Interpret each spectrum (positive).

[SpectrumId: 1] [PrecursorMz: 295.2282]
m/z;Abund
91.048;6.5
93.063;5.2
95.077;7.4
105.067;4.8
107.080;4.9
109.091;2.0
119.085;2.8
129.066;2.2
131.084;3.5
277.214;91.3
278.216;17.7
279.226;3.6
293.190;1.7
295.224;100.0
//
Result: Likely formula C18H30O3 ([M+H]+, ion C18H31O3+). RT = 21.2 min.
Peak formulas, by exact mass: 295.224 = C18H31O3+ precursor; 277.214 = C18H29O2+ (loss of H2O)

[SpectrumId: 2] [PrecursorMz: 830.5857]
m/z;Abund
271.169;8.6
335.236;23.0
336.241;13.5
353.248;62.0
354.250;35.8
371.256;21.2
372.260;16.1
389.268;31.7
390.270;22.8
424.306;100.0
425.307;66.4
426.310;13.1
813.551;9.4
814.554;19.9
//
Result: [2M+NH4]+ of C24H38O5; best candidate, uncertain: 3-alpha-7-beta-12-keto, CC(CCC(=O)O)C1CCC2C3C(O)CC4CC(O)CCC4(C)C3CC(=O)C12C. This ion alone may not settle the call. RT = 15.0 min.
Peak formulas, by exact mass: 813.551 = C48H77O10+ (loss of NH3); 425.307 = C21H45O8+; 424.306 = C24H42NO5+; 389.268 = C24H37O4+; 371.256 = C24H35O3+; 354.250 = C16H36NO7+; 353.248 = C24H33O2+; 335.236 = C24H31O+; 271.169 = C18H23O2+

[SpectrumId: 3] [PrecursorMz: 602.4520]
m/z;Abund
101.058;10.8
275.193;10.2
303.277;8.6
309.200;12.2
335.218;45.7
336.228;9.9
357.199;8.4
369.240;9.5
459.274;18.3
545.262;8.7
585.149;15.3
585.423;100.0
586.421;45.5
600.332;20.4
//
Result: Precursor loses NH3 to 585.423. No formula scored well. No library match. RT = 21.5 min

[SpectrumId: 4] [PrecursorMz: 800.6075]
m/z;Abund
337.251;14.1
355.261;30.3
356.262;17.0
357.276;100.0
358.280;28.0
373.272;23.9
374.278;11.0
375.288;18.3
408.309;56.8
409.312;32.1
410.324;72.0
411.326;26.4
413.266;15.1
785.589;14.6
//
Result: Best ion formula, uncertain: C48H82NO8+. RT = 20.5 min.
Peak formulas, by exact mass: 413.266 = C26H37O4+; 410.324 = C24H44NO4+; 409.312 = C21H45O7+; 408.309 = C24H42NO4+; 375.288 = C24H39O3+; 373.272 = C24H37O3+; 357.276 = C24H37O2+; 355.261 = C24H35O2+; 337.251 = C24H33O+

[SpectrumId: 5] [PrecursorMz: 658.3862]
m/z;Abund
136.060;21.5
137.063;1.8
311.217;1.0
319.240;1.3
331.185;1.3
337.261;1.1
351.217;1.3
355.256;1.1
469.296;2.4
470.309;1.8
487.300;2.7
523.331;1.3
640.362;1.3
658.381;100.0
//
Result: No formula scored well. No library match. RT = 14.8 min

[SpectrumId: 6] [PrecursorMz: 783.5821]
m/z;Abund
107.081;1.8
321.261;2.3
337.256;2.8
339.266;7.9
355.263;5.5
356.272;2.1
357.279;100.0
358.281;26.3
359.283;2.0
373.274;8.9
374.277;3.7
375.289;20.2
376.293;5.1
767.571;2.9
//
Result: Tentatively CC(CCC(=O)O)C1CCC2C3C(O)CC4CC(OC(=O)CCC(C)C5CCC6C7C(O)CC8CC(O)CCC8(C)C7CC(O)C56C)CCC4(C)C3CCC12C or a related isomer (C48H78O8, [M+H]+). RT = 20.6 min.
Peak formulas, by exact mass: 375.289 = C24H39O3+; 373.274 = C24H37O3+; 357.279 = C24H37O2+; 355.263 = C24H35O2+; 339.266 = C24H35O+
Structure candidates for C48H78O8 [M+H]+, most likely first: CC(CCC(=O)O)C1CCC2C3C(O)CC4CC(OC(=O)CCC(C)C5CCC6C7C(O)CC8CC(O)CCC8(C)C7CC(O)C56C)CCC4(C)C3CCC12C 38%; CC(CCC(=O)OC1CCC2(C)C(C1)CC(O)C1C2CC(O)C2(C)C(C(C)CCC(=O)O)CCC12)C1CCC2C3CCC4CC(O)CCC4(C)C3CC(O)C12C 10%; CC(CCC(=O)OC1CCC2(C)C(C1)CC(O)C1C2CC(O)C2(C)C(C(C)CCC(=O)O)CCC12)C1CCC2C3C(O)CC4CC(O)CCC4(C)C3CCC12C 7%; something else 45%

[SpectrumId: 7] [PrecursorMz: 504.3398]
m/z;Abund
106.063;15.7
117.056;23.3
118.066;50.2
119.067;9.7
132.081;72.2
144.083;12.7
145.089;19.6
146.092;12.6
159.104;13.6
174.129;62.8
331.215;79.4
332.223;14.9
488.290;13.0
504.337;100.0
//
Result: Best ion formula, uncertain: C35H42N3+. RT = 15.6 min.
Peak formulas, by exact mass: 504.337 = C35H42N3+ precursor; 331.215 = C23H27N2+ (loss of C12H15N); 174.129 = C12H16N+; 132.081 = C9H10N+; 118.066 = C8H8N+

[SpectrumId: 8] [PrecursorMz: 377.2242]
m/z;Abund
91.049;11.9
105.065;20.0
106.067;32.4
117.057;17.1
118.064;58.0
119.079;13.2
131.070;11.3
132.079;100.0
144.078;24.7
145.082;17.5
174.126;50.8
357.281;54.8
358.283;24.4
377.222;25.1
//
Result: Best ion formula, uncertain: C24H29N2O2+. RT = 18.2 min.
Peak formulas, by exact mass: 377.222 = C24H29N2O2+ precursor; 174.126 = C12H16N+; 132.079 = C9H10N+; 118.064 = C8H8N+; 105.065 = C3H9N2O2+; 91.049 = C2H7N2O2+
Structure candidates, most likely first: CCc1cc2c([nH]1)C1CCC(CC)CC1C1C(=O)N(c3ccccc3)C(=O)C21 as [M+H]+ 15%; CCC1CCC2c3[nH]c(C)cc3C3C(=O)N(c4ccc(C)cc4)C(=O)C3C2C1 as [M+H]+ 5%; CC1(C)C(C=CNc2ccccc2)=[N+](CCCCCC(=O)O)c2ccccc21 as [M]+ 4%; something else 76%

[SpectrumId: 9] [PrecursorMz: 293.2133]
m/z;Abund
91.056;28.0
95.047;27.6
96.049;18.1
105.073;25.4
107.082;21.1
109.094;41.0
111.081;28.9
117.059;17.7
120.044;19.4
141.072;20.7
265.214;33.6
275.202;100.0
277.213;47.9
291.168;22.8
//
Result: Precursor loses H2O to 275.202, CO to 265.214. No formula scored well. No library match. RT = 20.3 min

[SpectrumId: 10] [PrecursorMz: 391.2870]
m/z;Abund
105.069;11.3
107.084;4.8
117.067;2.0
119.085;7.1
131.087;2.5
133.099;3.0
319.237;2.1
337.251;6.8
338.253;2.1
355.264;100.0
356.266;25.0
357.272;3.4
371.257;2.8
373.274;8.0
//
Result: [M+H-H2O]+ of C24H40O5; probably cholic acid, CC(CCC(=O)O)C1CCC2C3C(O)CC4CC(O)CCC4(C)C3CC(O)C12C or a near isomer. RT = 16.5 min.
Peak formulas, by exact mass: 373.274 = C24H37O3+ (loss of H2O); 355.264 = C24H35O2+ (loss of 2 H2O); 337.251 = C24H33O+ (loss of 3 H2O); 119.085 = C9H11+; 107.084 = C8H11+; 105.069 = C8H9+
Structure candidates, most likely first: Apocholic acid, CC(CCC(=O)O)C1CCC2=C3CCC4CC(O)CCC4(C)C3CC(O)C21C as [M+H]+ 30%; cholic acid, CC(CCC(=O)O)C1CCC2C3C(O)CC4CC(O)CCC4(C)C3CC(O)C12C as [M+H-H2O]+ 17%; 3a,7k-chenodeoxy-cholic-acid, CC(CCC(=O)O)C1CCC2C3C(=O)CC4CC(O)CCC4(C)C3CCC12C as [M+H]+ 8%; 3beta-Hydroxy-11-oxo-5beta-cholan-24-oic Acid, CC(CCC(=O)O)C1CCC2C3CCC4CC(O)CCC4(C)C3C(=O)CC12C as [M+H]+ 6%; something else 39%

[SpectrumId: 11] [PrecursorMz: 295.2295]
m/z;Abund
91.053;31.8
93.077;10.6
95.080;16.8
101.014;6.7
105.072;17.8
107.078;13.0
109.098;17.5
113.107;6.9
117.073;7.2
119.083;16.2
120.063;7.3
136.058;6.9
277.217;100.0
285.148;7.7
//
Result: Best ion formula, uncertain: C18H31O3+. RT = 15.5 min.
Peak formulas, by exact mass: 277.217 = C18H29O2+ (loss of H2O); 91.053 = C7H7+

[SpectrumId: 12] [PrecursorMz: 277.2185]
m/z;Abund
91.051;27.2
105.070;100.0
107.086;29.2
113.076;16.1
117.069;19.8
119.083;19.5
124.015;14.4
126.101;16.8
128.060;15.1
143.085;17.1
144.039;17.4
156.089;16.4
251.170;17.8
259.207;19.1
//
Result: Tentative formulas, best first: C18H29O2+ 0.73. Assuming C18H29O2+: assigned ions: 143.085 C11H11+, 117.069 C9H9+, 107.086 C8H11+, 105.070 C8H9+. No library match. RT = 19.6 min

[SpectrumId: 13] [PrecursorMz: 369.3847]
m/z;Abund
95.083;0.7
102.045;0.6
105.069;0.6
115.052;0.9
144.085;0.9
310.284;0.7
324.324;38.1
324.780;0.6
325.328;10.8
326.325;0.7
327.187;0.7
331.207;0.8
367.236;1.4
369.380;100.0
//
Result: Precursor loses C2H7N to 324.324. Tentative formulas, best first: C23H49N2O+ 0.29. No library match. RT = 22.1 min

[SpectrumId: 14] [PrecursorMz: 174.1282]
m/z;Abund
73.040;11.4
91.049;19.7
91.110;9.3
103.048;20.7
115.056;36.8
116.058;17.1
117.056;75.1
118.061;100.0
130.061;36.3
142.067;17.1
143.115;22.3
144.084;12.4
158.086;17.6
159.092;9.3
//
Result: Best ion formula, uncertain: C12H16N+. This scan alone may not settle the call. Some main peaks are unassigned, so the spectrum may be mixed. RT = 20.3 min

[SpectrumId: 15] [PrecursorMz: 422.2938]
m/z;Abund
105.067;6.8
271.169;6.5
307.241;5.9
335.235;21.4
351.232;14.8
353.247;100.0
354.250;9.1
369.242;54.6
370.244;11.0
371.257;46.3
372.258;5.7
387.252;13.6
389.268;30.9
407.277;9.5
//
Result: Likely formula C24H36O5 ([M+NH4]+, ion C24H40NO5+). RT = 15.2 min

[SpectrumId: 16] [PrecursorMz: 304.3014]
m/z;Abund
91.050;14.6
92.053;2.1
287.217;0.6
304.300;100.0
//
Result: Best ion formula, uncertain: C21H38N+. RT = 18.9 min

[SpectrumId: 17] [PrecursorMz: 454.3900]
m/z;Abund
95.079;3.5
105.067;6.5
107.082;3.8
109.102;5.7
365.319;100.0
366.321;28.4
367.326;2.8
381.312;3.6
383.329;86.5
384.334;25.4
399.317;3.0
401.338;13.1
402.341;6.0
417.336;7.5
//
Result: Tentatively 5beta-cholestane-3alpha,7alpha,12alpha,26-tetrol, CC(CO)CCCC(C)C1CCC2C3C(O)CC4CC(O)CCC4(C)C3CC(O)C12C or a related isomer (C27H48O4, [M+NH4]+). Class: Steroids and steroid derivatives. RT = 21.1 min.
Peak formulas, by exact mass: 401.338 = C27H45O2+ (loss of 2 H2O + NH3); 383.329 = C27H43O+ (loss of H9NO3); 365.319 = C27H41+ (loss of H11NO4); 109.102 = C8H13+
Structure candidates for C27H48O4 [M+NH4]+, most likely first: Cholestane-3,7,12,25-tetrol, CC(CCCC(C)(C)O)C1CCC2C3C(O)CC4CC(O)CCC4(C)C3CC(O)C12C 8%; 5beta-Cholestane-3alpha,7alpha,12alpha,23-tetrol, CC(C)CC(O)CC(C)C1CCC2C3C(O)CC4CC(O)CCC4(C)C3CC(O)C12C 5%; 5beta-cholestane-3alpha,7alpha,12alpha,24-tetrol, CC(C)C(O)CCC(C)C1CCC2C3C(O)CC4CC(O)CCC4(C)C3CC(O)C12C 4%; 5beta-cholestane-3alpha,7alpha,12alpha,26-tetrol, CC(CO)CCCC(C)C1CCC2C3C(O)CC4CC(O)CCC4(C)C3CC(O)C12C 3%; something else 80%

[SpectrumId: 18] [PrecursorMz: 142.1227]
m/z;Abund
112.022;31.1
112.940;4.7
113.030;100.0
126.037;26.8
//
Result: Best ion formula, uncertain: C8H16NO+. Some main peaks are unassigned, so the spectrum may be mixed. RT = 17.8 min

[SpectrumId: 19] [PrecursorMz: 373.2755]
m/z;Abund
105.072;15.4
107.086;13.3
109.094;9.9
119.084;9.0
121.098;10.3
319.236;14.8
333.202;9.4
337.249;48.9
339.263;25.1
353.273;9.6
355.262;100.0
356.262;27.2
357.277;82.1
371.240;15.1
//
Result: The ion is C24H37O3+. Possibly formed in the source. RT = 18.2 min

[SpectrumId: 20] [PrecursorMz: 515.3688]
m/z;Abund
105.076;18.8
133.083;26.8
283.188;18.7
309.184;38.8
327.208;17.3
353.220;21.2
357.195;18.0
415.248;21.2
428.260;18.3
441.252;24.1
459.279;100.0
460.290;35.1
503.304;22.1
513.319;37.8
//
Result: No formula scored well. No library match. RT = 22.5 min

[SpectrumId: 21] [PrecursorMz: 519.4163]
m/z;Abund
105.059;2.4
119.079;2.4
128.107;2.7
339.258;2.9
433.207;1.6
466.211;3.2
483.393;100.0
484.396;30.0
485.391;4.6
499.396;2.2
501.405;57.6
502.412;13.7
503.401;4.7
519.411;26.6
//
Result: Likely formula C31H54N2O4 ([M+H]+, ion C31H55N2O4+). This scan alone may not settle the call. RT = 17.8 min.
Peak formulas, by exact mass: 519.411 = C31H55N2O4+ precursor; 501.405 = C31H53N2O3+ (loss of H2O); 483.393 = C31H51N2O2+ (loss of 2 H2O)
Structure candidates for C31H54N2O4 [M+H]+, most likely first: CC(=O)NCCCCCNC(=O)CCC(C)C1CCC2C3CCC4CC(O)CCC4(C)C3CC(O)C12C (in silico) 15%; something else 85%

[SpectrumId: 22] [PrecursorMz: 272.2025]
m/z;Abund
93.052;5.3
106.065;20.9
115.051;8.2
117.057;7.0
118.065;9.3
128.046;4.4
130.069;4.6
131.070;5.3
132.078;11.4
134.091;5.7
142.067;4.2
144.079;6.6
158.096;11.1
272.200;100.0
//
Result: Best ion formula, uncertain: C18H26NO+. RT = 17.3 min

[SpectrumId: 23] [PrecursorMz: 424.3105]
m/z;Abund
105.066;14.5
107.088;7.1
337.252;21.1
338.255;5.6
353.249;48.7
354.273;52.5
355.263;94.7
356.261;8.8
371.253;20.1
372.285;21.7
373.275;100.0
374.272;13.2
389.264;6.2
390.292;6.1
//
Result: Likely formula C24H38O5 ([M+NH4]+, ion C24H42NO5+). RT = 14.5 min

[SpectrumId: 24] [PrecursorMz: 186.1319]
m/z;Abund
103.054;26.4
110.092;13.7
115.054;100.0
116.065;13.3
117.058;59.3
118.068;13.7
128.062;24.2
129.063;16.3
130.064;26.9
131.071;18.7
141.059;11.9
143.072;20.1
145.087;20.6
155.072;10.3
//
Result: Precursor loses C5H8 to 118.068. No formula scored well. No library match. RT = 15.7 min

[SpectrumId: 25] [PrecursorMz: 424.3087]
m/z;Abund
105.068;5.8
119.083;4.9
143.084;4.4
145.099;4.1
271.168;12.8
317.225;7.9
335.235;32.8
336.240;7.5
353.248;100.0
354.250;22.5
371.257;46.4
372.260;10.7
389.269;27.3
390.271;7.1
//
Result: [M+NH4]+ of C24H38O5; probably 7-Ketodeoxycholic acid, CC(CCC(=O)O)C1CCC2C3C(=O)CC4CC(O)CCC4(C)C3CC(O)C12C or a near isomer. RT = 15.0 min.
Peak formulas, by exact mass: 389.269 = C24H37O4+ (loss of H2O + NH3); 371.257 = C24H35O3+ (loss of 2 H2O + NH3); 353.248 = C24H33O2+ (loss of H9NO3); 335.235 = C24H31O+ (loss of H11NO4); 145.099 = C11H13+; 143.084 = C11H11+; 105.068 = C8H9+
Structure candidates for C24H38O5 [M+NH4]+, most likely first: 7-Ketodeoxycholic acid, CC(CCC(=O)O)C1CCC2C3C(=O)CC4CC(O)CCC4(C)C3CC(O)C12C 31%; something else 69%

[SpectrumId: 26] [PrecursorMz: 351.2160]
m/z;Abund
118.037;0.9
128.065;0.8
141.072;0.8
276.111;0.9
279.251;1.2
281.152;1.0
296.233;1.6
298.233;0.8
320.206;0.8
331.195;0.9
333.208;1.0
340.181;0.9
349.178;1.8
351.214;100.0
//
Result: The ion is C18H32NaO5+. This ion alone may not settle the call. RT = 18.1 min

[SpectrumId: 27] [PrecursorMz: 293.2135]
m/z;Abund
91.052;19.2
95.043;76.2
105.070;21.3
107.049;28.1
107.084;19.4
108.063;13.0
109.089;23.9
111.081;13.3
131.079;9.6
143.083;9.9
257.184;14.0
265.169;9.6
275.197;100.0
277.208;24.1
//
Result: By mass alone: 111.081 C7H11O+, 105.070 C8H9+. No formula scored well. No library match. RT = 17.6 min

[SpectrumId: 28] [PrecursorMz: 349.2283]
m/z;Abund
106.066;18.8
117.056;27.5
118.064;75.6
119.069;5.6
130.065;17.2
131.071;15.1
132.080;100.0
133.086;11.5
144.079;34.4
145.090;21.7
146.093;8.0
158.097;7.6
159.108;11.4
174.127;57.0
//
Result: By mass alone: 174.127 C12H16N+, 130.065 C9H8N+. Often a marker: 130.065 (indole methylene); isomers are possible. Tentative formulas, best first: C15H33N4O3S+ 0.08. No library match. RT = 19.0 min

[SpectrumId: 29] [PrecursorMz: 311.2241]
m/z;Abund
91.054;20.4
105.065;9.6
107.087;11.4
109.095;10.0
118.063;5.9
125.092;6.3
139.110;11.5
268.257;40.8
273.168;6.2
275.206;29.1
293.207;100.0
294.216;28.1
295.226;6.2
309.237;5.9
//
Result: Likely formula C18H30O4 ([M+H]+, ion C18H31O4+). RT = 17.9 min.
Peak formulas, by exact mass: 293.207 = C18H29O3+ (loss of H2O); 139.110 = C9H15O+ (loss of C9H16O3); 91.054 = C7H7+
Structure candidates for C18H30O4 [M+H]+, most likely first: Plymuthipyranone B, CCCCCCCCCC1CC(=O)C(=C(O)CCC)C(=O)O1 10%; something else 90%

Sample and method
MS platform: micrOTOF-Q II
Study design: Marine bacteria isolated from Brazilian waters were grown in A1 liquid medium and extracted with ethyl acetate. The design compares different isolates against a medium-only control.
Preparation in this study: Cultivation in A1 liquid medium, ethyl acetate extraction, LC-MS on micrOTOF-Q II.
Method: micrOTOF-Q II
Material: bacterial culture extract
Extract: ethyl acetate
Run type: medium control
Medium: A1 liquid medium
Data set: Marine Bacteria from Sao / Brazil
Repository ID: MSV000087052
